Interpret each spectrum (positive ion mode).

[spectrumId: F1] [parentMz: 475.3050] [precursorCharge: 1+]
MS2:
(313.2164,1.00) "C21H29O2+"
(83.0856,0.60) "C6H11+"
(127.0754,0.46) "C7H11O2+"
(331.2267,0.44) "C21H31O3+"
(123.1169,0.43)
(191.1068,0.30) "C12H15O2+"
(59.0495,0.30) "C3H7O+"
(81.0700,0.22) "C6H9+"
(55.0546,0.19) "C4H7+"
(285.2213,0.19) "C20H29O+"
(314.2198,0.14)
(189.0912,0.14) "C12H13O2+"
(215.1432,0.12) "C15H19O+"
(109.0649,0.10) "C7H9O+"
(161.0961,0.10) "C11H13O+"
(187.0755,0.09) "C12H11O2+"
(69.0700,0.08) "C5H9+"
(243.1381,0.07) "C16H19O2+"
(217.1224,0.07) "C14H17O2+"
(109.1013,0.07) "C8H13+"
(95.0856,0.06) "C7H11+"
(273.1848,0.06) "C18H25O2+"
(332.2302,0.06)
(439.2845,0.06) "C28H39O4+ loss of 2 H2O"
(71.0493,0.06) "C4H7O+"
(163.1118,0.05) "C11H15O+"
(163.1482,0.05) "C12H19+"
(97.1013,0.05) "C7H13+"
(421.2737,0.04) "C28H37O3+ loss of 3 H2O"
(107.0856,0.04) "C8H11+"
(71.0856,0.04) "C5H11+"
(161.1323,0.04)
(257.1538,0.04)
(133.1012,0.03)
(57.0703,0.03)
(295.2049,0.03)
END
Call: Ion C28H43O6+, likely [M+H]+ of C28H42O6; structure open. Confidence 0.75. It comes off at 5.6 min.

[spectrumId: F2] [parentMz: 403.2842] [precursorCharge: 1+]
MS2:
(95.0856,1.00) "C7H11+"
(121.1012,0.85)
(81.0699,0.79) "C6H9+"
(107.0856,0.77) "C8H11+"
(93.0699,0.59) "C7H9+"
(385.2741,0.58) "C25H37O3+ loss of H2O"
(135.1169,0.57) "C10H15+"
(109.1013,0.57) "C8H13+"
(367.2632,0.56) "C25H35O2+ loss of 2 H2O"
(403.2857,0.48) "C25H39O4+ precursor"
(147.1169,0.47) "C11H15+"
(119.0856,0.46) "C9H11+"
(133.1013,0.43)
(149.1326,0.42) "C11H17+"
(159.1169,0.36) "C12H15+"
(161.1325,0.34) "C12H17+"
(105.0700,0.34) "C8H9+"
(145.1012,0.33) "C11H13+"
(201.1639,0.32) "C15H21+"
(123.1169,0.30)
(173.1325,0.26) "C13H17+"
(151.0754,0.26) "C9H11O2+"
(215.1793,0.23) "C16H23+"
(349.2527,0.22) "C25H33O+ loss of 3 H2O"
(69.0700,0.22) "C5H9+"
(185.1326,0.22) "C14H17+"
(201.1275,0.21) "C14H17O+"
(67.0544,0.20) "C5H7+"
(157.1012,0.20) "C12H13+"
(123.0805,0.19) "C8H11O+"
(149.0962,0.18) "C10H13O+"
(187.1482,0.18) "C14H19+"
(189.1639,0.18) "C14H21+"
(163.1482,0.17) "C12H19+"
(175.1119,0.17) "C12H15O+"
(177.0912,0.17) "C11H13O2+"
END
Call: Tentatively terpestacin, CC1=CCC2(C)C(=O)C(O)=C(C(C)CO)C2CC=C(C)C(O)CCC(C)=CCC1 (C25H38O4, [M+H]+). Confidence 0.51. It comes off at 5.5 min.
Chance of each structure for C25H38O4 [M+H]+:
- terpestacin, CC1=CCC2(C)C(=O)C(O)=C(C(C)CO)C2CC=C(C)C(O)CCC(C)=CCC1: 0.51
- not listed: 0.49

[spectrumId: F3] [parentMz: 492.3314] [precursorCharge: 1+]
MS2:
(313.2164,1.00) "C21H29O2+"
(331.2270,0.69) "C21H31O3+"
(83.0856,0.61) "C6H11+"
(414.3006,0.59) "C26H40NO3+ loss of C2H6O3"
(432.3112,0.38) "C26H42NO4+ loss of C2H4O2"
(156.1021,0.30) "C8H14NO2+"
(123.1169,0.28)
(191.1067,0.28) "C12H15O2+"
(168.1020,0.28) "C9H14NO2+"
(81.0700,0.27) "C6H9+"
(396.2899,0.27) "C26H38NO2+ loss of C2H8O4"
(95.0856,0.24) "C7H11+"
(59.0495,0.23) "C3H7O+"
(127.0755,0.22) "C7H11O2+"
(121.1013,0.21)
(55.0546,0.20) "C4H7+"
(184.0736,0.19) "C9H12O4+•"
(107.0856,0.19) "C8H11+"
(285.2214,0.19) "C20H29O+"
(314.2187,0.18)
(69.0700,0.18) "C5H9+"
(109.1012,0.16) "C8H13+"
(332.2273,0.15)
(135.1170,0.15) "C10H15+"
(93.0699,0.15) "C7H9+"
(301.2162,0.15) "C20H29O2+"
(133.1014,0.15)
(163.1120,0.14) "C11H15O+"
(161.1327,0.12) "C12H17+"
(147.1169,0.12) "C11H15+"
(159.1170,0.12) "C12H15+"
(119.0857,0.12) "C9H11+"
(415.3038,0.11)
(457.2970,0.11)
(71.0493,0.11) "C4H7O+"
(145.1014,0.11) "C11H13+"
END
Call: Tentative composition C28H46NO6+. A better scan would help confirm this. Confidence 0.90. It comes off at 5.6 min.

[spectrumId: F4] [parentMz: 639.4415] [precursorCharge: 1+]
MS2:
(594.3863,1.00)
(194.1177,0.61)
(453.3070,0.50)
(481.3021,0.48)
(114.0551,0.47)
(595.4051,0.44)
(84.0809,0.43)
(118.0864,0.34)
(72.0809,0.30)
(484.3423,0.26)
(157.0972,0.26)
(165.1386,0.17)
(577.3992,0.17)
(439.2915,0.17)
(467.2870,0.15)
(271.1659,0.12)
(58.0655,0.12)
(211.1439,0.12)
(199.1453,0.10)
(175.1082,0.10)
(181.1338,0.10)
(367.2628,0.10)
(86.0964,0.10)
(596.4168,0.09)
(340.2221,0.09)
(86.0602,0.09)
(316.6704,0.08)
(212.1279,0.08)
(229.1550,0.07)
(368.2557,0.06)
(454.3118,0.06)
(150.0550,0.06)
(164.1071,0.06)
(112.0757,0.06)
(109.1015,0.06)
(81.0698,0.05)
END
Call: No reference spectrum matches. No confident formula. Small ions: 165.1386 C10H17N2+, 164.1071 C10H14NO+, 157.0972 C7H13N2O2+, 118.0864 C5H12NO2+, 114.0551 C5H8NO2+, 112.0757 C6H10NO+, 109.1015 C8H13+, 86.0964 C5H12N+, 86.0602 C4H8NO+, 84.0809 C5H10N+, 81.0698 C6H9+, 72.0809 C4H10N+, 58.0655 C3H8N+. Possible markers: 84.0809 (lysine or pipecolate immonium). It comes off at 5.5 min.

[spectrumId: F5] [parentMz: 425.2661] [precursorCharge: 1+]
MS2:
(425.2650,1.00) "C25H38NaO4+ precursor"
(81.0700,0.15) "C6H9+"
(121.0649,0.09) "C8H9O+"
(95.0856,0.06) "C7H11+"
(165.1640,0.05) "C12H21+"
(356.1684,0.05)
(109.1013,0.04) "C8H13+"
(122.0682,0.04)
(407.2505,0.04)
(69.0701,0.03) "C5H9+"
(107.0855,0.03) "C8H11+"
(121.1012,0.03)
(71.0857,0.03) "C5H11+"
(385.2737,0.03) "C25H37O3+ loss of HNaO"
(163.1483,0.03) "C12H19+"
(123.1169,0.03)
(83.0856,0.03) "C6H11+"
(164.1070,0.03)
(93.0701,0.03) "C7H9+"
(283.1702,0.02) "C19H23O2+"
(135.1169,0.02) "C10H15+"
(119.0855,0.02) "C9H11+"
(407.2951,0.02)
(133.1013,0.02)
(67.0545,0.02) "C5H7+"
(85.0649,0.02) "C5H9O+"
(145.1014,0.01) "C11H13+"
(175.1119,0.01) "C12H15O+"
(173.0965,0.01) "C12H13O+"
(225.1288,0.01)
(165.1102,0.01)
(55.0546,0.01) "C4H7+"
(147.1170,0.01) "C11H15+"
(159.1171,0.01) "C12H15+"
(99.0806,0.01) "C6H11O+"
(105.0700,0.01) "C8H9+"
END
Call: Ion C25H38NaO4+, likely [M+Na]+ of C25H38O4; structure open. Confidence 0.84. It comes off at 5.5 min.
Chance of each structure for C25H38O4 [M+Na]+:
- Oxprenoate, CCCC1CC2=CC(=O)CCC2(C)C2CCC3(C)C(CCC3(O)CCC(=O)O)C12: 0.21
- CC(C)=CC1CC(C)C2(CCC3(C)CC4C5C(=CCC32)COC5(O)CC4(C)O)O1: 0.12
- Drophiobolin A, CC1=CC(=O)C2C(C=O)=CCC3C(C)(CCC3(O)C(C)CCCC(C)(C)O)CC12: 0.09
- CC(C)=CC1CC(C)C2(CCC3(C)CC4C5C(=CCC32)C(O)OC5CC4(C)O)O1: 0.08
- CC(C)=CC1CC(C)C2(CCC3(C)CC4C(C(=O)CC4(C)O)C(CO)=CCC32)O1 (in silico): 0.03
- not listed: 0.47

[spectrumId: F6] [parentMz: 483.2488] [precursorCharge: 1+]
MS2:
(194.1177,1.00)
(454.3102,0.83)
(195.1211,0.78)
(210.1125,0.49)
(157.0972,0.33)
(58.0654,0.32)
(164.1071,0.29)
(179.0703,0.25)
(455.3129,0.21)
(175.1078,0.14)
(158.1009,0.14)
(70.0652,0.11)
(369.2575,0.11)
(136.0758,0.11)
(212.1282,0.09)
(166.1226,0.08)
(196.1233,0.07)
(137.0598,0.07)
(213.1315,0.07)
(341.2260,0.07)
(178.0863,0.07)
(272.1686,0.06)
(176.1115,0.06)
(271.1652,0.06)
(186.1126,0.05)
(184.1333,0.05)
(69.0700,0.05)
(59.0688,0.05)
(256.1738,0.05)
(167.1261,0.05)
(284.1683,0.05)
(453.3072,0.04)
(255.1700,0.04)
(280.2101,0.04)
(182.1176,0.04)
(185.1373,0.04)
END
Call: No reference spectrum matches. No confident formula. Small ions: 166.1226 C10H16NO+, 164.1071 C10H14NO+, 157.0972 C7H13N2O2+, 136.0758 C8H10NO+, 70.0652 C4H8N+, 58.0654 C3H8N+. It comes off at 5.5 min.

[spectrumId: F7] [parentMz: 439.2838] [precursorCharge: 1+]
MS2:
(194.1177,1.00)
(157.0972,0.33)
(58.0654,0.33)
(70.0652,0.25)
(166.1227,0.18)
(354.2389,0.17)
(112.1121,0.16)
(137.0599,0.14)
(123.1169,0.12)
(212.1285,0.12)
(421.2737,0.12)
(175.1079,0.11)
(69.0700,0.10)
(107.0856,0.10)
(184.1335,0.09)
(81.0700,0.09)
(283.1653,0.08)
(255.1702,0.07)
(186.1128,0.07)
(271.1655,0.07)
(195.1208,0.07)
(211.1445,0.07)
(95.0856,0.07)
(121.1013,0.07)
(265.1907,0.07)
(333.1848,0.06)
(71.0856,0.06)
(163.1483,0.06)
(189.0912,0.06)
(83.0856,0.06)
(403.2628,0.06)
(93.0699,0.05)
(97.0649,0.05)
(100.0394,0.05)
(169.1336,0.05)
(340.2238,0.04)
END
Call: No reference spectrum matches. Tentative formulas, best first: C20H43N2O6S+, score 0.12. Precursor loses H2O to 421.2737. Small ions: 166.1227 C10H16NO+, 163.1483 C12H19+, 157.0972 C7H13N2O2+, 137.0599 C8H9O2+, 112.1121 C7H14N+, 107.0856 C8H11+, 95.0856 C7H11+, 83.0856 C6H11+, 81.0700 C6H9+, 71.0856 C5H11+, 70.0652 C4H8N+, 69.0700 C5H9+, 58.0654 C3H8N+. Possible markers: 70.0652 (proline immonium). It comes off at 5.5 min.

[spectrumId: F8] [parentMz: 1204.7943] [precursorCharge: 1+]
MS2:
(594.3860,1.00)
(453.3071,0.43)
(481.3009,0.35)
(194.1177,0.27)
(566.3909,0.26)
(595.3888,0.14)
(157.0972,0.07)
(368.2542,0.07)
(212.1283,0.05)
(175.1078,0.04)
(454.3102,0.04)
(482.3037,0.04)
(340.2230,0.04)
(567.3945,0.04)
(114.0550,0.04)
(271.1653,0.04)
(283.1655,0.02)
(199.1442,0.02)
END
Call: Tentative composition C60H106N11O14+. Another ion of the same compound would help confirm this. Some main peaks are unassigned, so the spectrum may be mixed. It comes off at 5.4 min.

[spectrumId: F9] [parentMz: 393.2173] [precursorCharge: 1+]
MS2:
(134.0965,1.00) "C9H12N+"
(325.1546,0.85) "C19H21N2O3+ loss of C5H8"
(175.1118,0.35) "C12H15O+"
(136.0758,0.32) "C8H10NO+"
(69.0700,0.28) "C5H9+"
(297.1597,0.23) "C18H21N2O2+ loss of C6H8O"
(393.2173,0.17) "C24H29N2O3+ precursor"
(127.0503,0.13) "C5H7N2O2+"
(326.1578,0.11)
(150.0914,0.11) "C9H12NO+"
(107.0492,0.09) "C7H7O+"
(238.1227,0.09) "C16H16NO+"
(135.1000,0.06)
(219.1130,0.05) "C12H15N2O2+"
(162.0913,0.04) "C10H12NO+"
(128.0583,0.03)
(234.1001,0.03)
(176.1153,0.03)
(365.2222,0.03)
(298.1632,0.03)
(204.1386,0.03)
(146.0601,0.02)
(266.1174,0.02)
(252.1384,0.02)
(108.0573,0.02)
(147.0440,0.02)
END
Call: Likely Alternarizine A, CC(C)=CCOc1ccc(CC2NC(=O)C(Cc3ccccc3)N(C)C2=O)cc1 or a close isomer (C24H28N2O3, [M+H]+). Confidence 0.72. It comes off at 5.4 min.
Chance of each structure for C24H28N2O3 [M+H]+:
- Alternarizine A, CC(C)=CCOc1ccc(CC2NC(=O)C(Cc3ccccc3)N(C)C2=O)cc1: 0.72
- not listed: 0.28

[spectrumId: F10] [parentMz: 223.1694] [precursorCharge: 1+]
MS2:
(183.1017,1.00)
(163.1482,0.50) "C12H19+ loss of C2H4O2"
(93.0700,0.39) "C7H9+"
(107.0856,0.30) "C8H11+"
(205.1588,0.24) "C14H21O+ loss of H2O"
(223.1693,0.22) "C14H23O2+ precursor"
(135.0805,0.21) "C9H11O+ loss of C5H12O"
(95.0856,0.20) "C7H11+"
(121.1012,0.19)
(149.0962,0.18) "C10H13O+ loss of C4H10O"
(81.0700,0.18) "C6H9+"
(187.1483,0.16) "C14H19+ loss of 2 H2O"
(109.1013,0.13) "C8H13+"
(67.0544,0.13) "C5H7+"
(205.0861,0.10)
(153.0910,0.10) "C9H13O2+ loss of C5H10"
(131.0856,0.09)
(79.0543,0.09) "C6H7+"
(167.1067,0.08) "C10H15O2+ loss of C4H8"
(149.0599,0.07)
(121.0649,0.07) "C8H9O+"
(145.1013,0.06) "C11H13+ loss of C3H10O2"
(135.0443,0.06)
(181.0861,0.05)
(119.0856,0.05) "C9H11+"
(177.1640,0.05) "C13H21+ loss of CH2O2"
(123.1169,0.05)
(91.0542,0.04) "C7H7+"
(123.0442,0.04) "C7H7O2+"
(111.0441,0.04) "C6H7O2+"
(165.0910,0.04) "C10H13O2+ loss of C4H10"
(161.1326,0.04) "C12H17+ loss of C2H6O2"
(123.0805,0.04) "C8H11O+"
(95.0492,0.04)
(105.0700,0.04)
(163.1119,0.04)
END
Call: Ion formula C14H23O2+; adduct and structure open. Confidence 1.00. It comes off at 5.5 min.

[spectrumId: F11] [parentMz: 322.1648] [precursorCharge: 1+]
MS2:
(217.1224,1.00) "C14H17O2+"
(185.1326,0.19) "C14H17+"
(147.0441,0.09) "C9H7O2+"
(218.1258,0.08)
(161.1326,0.06) "C12H17+"
(95.0855,0.05) "C7H11+"
(81.0700,0.04)
(133.1012,0.04)
(119.0855,0.04)
(107.0856,0.04)
(109.1013,0.04)
(186.1359,0.03)
(93.0700,0.03)
(105.0700,0.03)
(121.1013,0.03)
(62.0603,0.03)
(189.1640,0.02)
(304.1913,0.02)
(161.0962,0.02)
(147.1170,0.02)
(69.0700,0.02)
(194.0451,0.02)
END
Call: Tentative composition C17H24NO5+. Confidence 0.78. It comes off at 5.6 min.

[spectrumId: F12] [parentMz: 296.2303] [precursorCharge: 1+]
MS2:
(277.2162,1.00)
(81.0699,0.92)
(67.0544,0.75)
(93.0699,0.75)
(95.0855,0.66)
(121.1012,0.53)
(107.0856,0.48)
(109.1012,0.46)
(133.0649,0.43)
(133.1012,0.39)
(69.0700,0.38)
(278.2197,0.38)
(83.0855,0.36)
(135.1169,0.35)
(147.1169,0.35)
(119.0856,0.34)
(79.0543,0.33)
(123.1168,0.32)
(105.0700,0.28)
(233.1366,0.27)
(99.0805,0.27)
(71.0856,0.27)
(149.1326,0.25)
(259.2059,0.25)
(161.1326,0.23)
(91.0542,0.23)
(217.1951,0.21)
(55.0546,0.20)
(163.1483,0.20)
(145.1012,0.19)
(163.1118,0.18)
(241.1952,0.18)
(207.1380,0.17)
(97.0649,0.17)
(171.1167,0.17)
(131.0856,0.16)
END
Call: Ion C18H31O3+, likely [M+H]+ of C18H30O3; structure open. What was isolated is the M+1 isotope of that ion. Confidence 0.90. It comes off at 5.5 min.

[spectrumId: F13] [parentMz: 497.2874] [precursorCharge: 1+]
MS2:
(497.2882,1.00) "C28H42NaO6+ precursor"
(371.2192,0.30) "C21H32NaO4+"
(188.0707,0.04)
(170.0601,0.04)
(174.0551,0.04)
(372.2227,0.04)
(121.0648,0.01) "C8H9O+"
(324.1593,0.01)
(342.1705,0.01)
(479.2173,0.01)
END
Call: Ion C28H42NaO6+, likely [M+Na]+ of C28H42O6; structure open. A better scan would help confirm this. Confidence 0.90. It comes off at 5.6 min.

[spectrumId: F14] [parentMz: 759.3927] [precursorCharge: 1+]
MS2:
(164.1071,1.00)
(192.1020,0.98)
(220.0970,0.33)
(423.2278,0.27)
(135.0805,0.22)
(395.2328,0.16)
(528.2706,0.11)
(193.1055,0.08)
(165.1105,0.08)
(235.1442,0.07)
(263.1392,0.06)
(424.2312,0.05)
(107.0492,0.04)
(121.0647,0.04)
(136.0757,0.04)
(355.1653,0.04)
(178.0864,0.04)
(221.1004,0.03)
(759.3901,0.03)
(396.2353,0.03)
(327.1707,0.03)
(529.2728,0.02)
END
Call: Ion formula C39H60NaO13+; adduct and structure open. Another ion of the same compound would help confirm this. Some main peaks are unassigned, so the spectrum may be mixed. It comes off at 5.5 min.

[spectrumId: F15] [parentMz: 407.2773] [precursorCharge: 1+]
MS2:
(135.0442,1.00) "C8H7O2+"
(153.0547,0.81) "C8H9O3+"
(81.0700,0.30) "C6H9+"
(95.0856,0.25) "C7H11+"
(109.1013,0.23) "C8H13+"
(271.0603,0.19)
(123.1169,0.16)
(67.0544,0.14) "C5H7+"
(135.1169,0.13) "C10H15+"
(121.1013,0.13)
(107.0856,0.09) "C8H11+"
(93.0700,0.08) "C7H9+"
(107.0493,0.08) "C7H7O+"
(253.2161,0.08) "C16H29O2+"
(99.0806,0.08) "C6H11O+"
(83.0856,0.07) "C6H11+"
(149.1329,0.07) "C11H17+"
(69.0700,0.07) "C5H9+"
(136.0476,0.06)
(97.1012,0.06) "C7H13+"
(119.0856,0.06) "C9H11+"
(137.1327,0.05) "C10H17+"
(127.0392,0.05) "C6H7O3+"
(163.1482,0.05) "C12H19+"
(147.1170,0.05) "C11H15+"
(79.0543,0.05) "C6H7+"
(389.2864,0.04)
(133.1013,0.04)
(219.2111,0.04) "C16H27+"
(173.1175,0.04)
(109.0649,0.04)
(105.0701,0.04)
(161.1331,0.03)
(55.0546,0.03)
(81.0336,0.03)
(154.0604,0.03)
END
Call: Ion C24H39O5+, likely [M+H]+ of C24H38O5; structure open. Confidence 0.77. It comes off at 5.6 min.

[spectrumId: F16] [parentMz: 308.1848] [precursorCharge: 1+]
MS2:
(258.1491,1.00) "C16H20NO2+ loss of CH6O2"
(240.1384,0.72) "C16H18NO+ loss of CH8O3"
(95.0845,0.21)
(279.2112,0.21)
(81.0689,0.19) "C6H9+"
(276.1600,0.19) "C16H22NO3+ loss of CH4O"
(289.1789,0.16)
(291.1926,0.16)
(93.0689,0.15)
(173.0961,0.13) "C12H13O+"
(107.0856,0.13) "C8H11+"
(119.0856,0.13) "C9H11+"
(121.1012,0.12)
(109.1013,0.12) "C8H13+"
(109.0650,0.12) "C7H9O+"
(137.0599,0.11) "C8H9O2+"
(143.0858,0.11) "C11H11+"
(145.1013,0.10) "C11H13+"
(133.1013,0.10)
(171.1168,0.10) "C13H15+"
(105.0701,0.10) "C8H9+"
(213.1280,0.09) "C15H17O+ loss of C2H9NO3"
(259.1521,0.09)
(271.1695,0.09)
(67.0535,0.09) "C5H7+"
(273.1853,0.09)
(165.1277,0.09) "C11H17O+"
(157.1013,0.08) "C12H13+"
(147.1168,0.08) "C11H15+"
(135.1170,0.08) "C10H15+"
(159.1169,0.08) "C12H15+"
(83.0845,0.08)
(185.1326,0.08) "C14H17+"
(280.2143,0.08)
(253.1588,0.08)
(79.0533,0.08) "C6H7+"
END
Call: Tentative composition C17H26NO4+. A better scan would help confirm this. Confidence 0.60. It comes off at 5.5 min.

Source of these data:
Organism or sample type: Alternaria
Acquired on: Q Exactive
Preparation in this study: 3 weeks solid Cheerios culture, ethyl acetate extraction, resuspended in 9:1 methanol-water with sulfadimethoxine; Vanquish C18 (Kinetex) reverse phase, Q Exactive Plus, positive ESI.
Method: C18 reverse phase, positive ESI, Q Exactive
Time: 3 weeks
Extract: ethyl acetate
Material: fungal culture extract
Title: Chemical and Genetic Fungal Diversity
Repository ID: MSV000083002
